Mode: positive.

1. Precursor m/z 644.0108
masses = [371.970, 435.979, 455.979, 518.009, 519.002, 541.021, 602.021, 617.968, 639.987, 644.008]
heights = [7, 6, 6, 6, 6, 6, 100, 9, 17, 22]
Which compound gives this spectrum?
Reads as inorganic or metal-containing ion. (p = 0.65). It comes off at 162 s.

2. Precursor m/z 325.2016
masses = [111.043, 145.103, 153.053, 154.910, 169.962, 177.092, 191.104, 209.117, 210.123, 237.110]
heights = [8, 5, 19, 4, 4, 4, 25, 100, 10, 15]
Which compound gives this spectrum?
Likely formula C18H28O5 ([M+H]+, ion C18H29O5+). A better scan would help confirm this. (p = 0.78). It comes off at 346 s.
Peaks:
177.092 = C11H13O2+
209.117 = C12H17O3+

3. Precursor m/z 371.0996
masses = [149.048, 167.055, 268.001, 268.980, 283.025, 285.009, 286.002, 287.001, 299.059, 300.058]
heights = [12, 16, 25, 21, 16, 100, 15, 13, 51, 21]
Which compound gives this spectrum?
Reads as siloxane background ion. (p = 0.95). It comes off at 461 s.

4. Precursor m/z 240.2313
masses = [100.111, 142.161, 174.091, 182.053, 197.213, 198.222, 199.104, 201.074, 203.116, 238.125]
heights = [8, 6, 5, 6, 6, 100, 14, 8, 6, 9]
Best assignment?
Ion formula probably C15H30NO+. A better scan would help confirm this. (p = 0.71). It comes off at 732 s.
Peaks:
198.222 = C13H28N+ (C2H2O lost)

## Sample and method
Organism listed for the study: Coral
Acquired on: Q Exactive
Study: Coral Organelles
Tags: Coral, non-targted metabolomics
